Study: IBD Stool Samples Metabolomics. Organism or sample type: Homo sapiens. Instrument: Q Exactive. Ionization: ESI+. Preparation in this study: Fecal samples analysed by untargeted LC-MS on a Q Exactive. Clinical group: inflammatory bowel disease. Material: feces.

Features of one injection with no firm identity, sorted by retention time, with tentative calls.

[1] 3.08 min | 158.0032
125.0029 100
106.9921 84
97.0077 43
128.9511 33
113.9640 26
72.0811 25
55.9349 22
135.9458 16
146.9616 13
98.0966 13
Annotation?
No confident formula. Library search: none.

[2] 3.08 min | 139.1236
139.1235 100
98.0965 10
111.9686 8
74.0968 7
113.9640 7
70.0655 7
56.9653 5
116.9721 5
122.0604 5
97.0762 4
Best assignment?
Tentative composition C8H15N2+. A better scan would help confirm this.

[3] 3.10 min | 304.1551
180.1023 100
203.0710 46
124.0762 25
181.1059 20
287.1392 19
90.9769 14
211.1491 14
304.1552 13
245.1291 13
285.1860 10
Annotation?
Tentative composition C17H22NO4+. (p = 0.61).
Annotated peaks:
  124.0762 C7H10NO+
  180.1023 C10H14NO2+
  203.0710 C12H11O3+
  211.1491 C16H19+
  304.1552 precursor

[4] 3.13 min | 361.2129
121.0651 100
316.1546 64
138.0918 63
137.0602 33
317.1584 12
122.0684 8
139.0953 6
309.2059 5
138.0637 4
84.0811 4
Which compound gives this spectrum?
Tentative composition C20H29N2O4+. (p = 0.76).
Annotated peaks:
  121.0651 C8H9O+
  137.0602 C8H9O2+
  138.0918 C8H12NO+
  316.1546 C18H22NO4+

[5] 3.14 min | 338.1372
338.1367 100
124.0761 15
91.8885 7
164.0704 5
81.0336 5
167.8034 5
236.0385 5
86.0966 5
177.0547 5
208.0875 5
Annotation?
Tentative composition C18H21NNaO4+. A better scan would help confirm this. (p = 0.69).
Annotated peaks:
  81.0336 C5H5O+
  86.0966 C5H12N+
  124.0761 C7H10NO+
  164.0704 C9H10NO2+
  177.0547 C10H9O3+
  338.1367 precursor

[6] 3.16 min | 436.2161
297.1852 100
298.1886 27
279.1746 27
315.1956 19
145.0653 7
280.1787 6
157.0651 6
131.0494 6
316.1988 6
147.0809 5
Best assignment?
Tentative composition C23H34NO5S+. (p = 0.69).
Annotated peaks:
  131.0494 C9H7O+
  145.0653 C10H9O+
  147.0809 C10H11O+
  157.0651 C11H9O+
  279.1746 C20H23O+
  297.1852 C20H25O2+
  315.1956 C20H27O3+

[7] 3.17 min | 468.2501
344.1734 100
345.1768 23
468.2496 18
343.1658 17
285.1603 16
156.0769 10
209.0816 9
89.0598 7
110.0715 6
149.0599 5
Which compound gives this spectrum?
Tentative composition C26H34N3O5+. A better scan would help confirm this. (p = 0.76).
Annotated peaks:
  110.0715 C5H8N3+
  149.0599 C9H9O2+
  156.0769 C6H10N3O2+
  209.0816 C11H13O4+
  285.1603 C17H21N2O2+
  343.1658 C19H23N2O4+
  344.1734 C19H24N2O4+•
  468.2496 precursor

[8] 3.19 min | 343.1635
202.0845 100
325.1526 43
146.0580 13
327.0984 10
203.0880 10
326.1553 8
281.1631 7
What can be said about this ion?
Tentative composition C17H24N2NaO4+. A better scan would help confirm this. (p = 0.76).
Annotated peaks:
  146.0580 C7H9NNaO+
  202.0845 C10H13NNaO2+
  281.1631 C16H22N2NaO+
  325.1526 C17H22N2NaO3+

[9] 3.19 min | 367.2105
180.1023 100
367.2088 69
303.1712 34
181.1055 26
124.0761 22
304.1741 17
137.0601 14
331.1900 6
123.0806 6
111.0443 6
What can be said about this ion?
Low-mass fragments fit 137.0601 C8H9O2+, 124.0761 C7H10NO+, 123.0806 C8H11O+, 111.0443 C6H7O2+. No confident formula. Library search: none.

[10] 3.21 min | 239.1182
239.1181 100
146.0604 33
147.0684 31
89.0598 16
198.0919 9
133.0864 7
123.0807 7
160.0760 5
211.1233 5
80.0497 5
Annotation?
Probably not a sample metabolite as such: calcium adduct ion, CaC9H19N4O+. (p = 0.51)

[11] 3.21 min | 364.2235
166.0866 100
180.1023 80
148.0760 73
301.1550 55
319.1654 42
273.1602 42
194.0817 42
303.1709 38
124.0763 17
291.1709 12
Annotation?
Precursor loses C2H7N to 319.1654, C3H9NO2 to 273.1602. Formula candidates: C19H30N3O4+ 0.68. Top candidate: [M+H]+ of C19H29N3O4. Under C19H30N3O4+: main product ions: 319.1654 C17H23N2O4+, 303.1709 C17H23N2O3+, 301.1550 C17H21N2O3+, 291.1709 C16H23N2O3+, 273.1602 C16H21N2O2+, 194.0817 C10H12NO3+, 180.1023 C10H14NO2+, 166.0866 C9H12NO2+, 148.0760 C9H10NO+, 124.0763 C7H10NO+. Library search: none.

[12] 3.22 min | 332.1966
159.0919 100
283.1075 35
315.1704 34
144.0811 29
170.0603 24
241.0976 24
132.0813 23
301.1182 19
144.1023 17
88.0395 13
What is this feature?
[M+H]+ of C18H25N3O3; a weak lead is COC(=O)C(CC(C)C)NC(=O)C(N)Cc1c[nH]c2ccccc12 or something close to it. Class: Carboxylic acids and derivatives. (p = 0.61).
Annotated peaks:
  88.0395 C3H6NO2+
  132.0813 C9H10N+
  144.0811 C10H10N+
  144.1023 C7H14NO2+
  159.0919 C10H11N2+
  170.0603 C11H8NO+
  315.1704 C18H23N2O3+
Ranked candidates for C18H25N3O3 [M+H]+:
  COC(=O)C(CC(C)C)NC(=O)C(N)Cc1c[nH]c2ccccc12: 61%
  other: 39%

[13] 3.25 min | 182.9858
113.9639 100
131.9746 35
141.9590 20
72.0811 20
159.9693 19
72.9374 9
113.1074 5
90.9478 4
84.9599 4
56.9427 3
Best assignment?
Likely inorganic or metal-containing ion. (p = 0.80)

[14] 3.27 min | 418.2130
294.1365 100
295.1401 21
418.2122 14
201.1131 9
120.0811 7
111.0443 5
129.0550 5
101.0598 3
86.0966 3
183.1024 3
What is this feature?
Low-mass fragments fit 120.0811 C8H10N+, 111.0443 C6H7O2+. Formula candidates: C25H28N3O3+ 0.41. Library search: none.

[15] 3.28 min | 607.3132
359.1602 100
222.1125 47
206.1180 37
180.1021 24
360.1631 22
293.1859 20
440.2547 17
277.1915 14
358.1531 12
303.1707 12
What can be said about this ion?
C33H43N4O7+; most likely C33H42N4O7 as [M+H]+. No structure assigned. Class: Tetrapyrroles and derivatives. A better scan would help confirm this. (p = 0.83).
Annotated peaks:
  180.1021 C10H14NO2+
  206.1180 C12H16NO2+
  222.1125 C12H16NO3+
  277.1915 C16H25N2O2+
  293.1859 C16H25N2O3+
  303.1707 C17H23N2O3+
  358.1531 C19H22N2O5+•
  359.1602 C19H23N2O5+
  440.2547 C25H34N3O4+
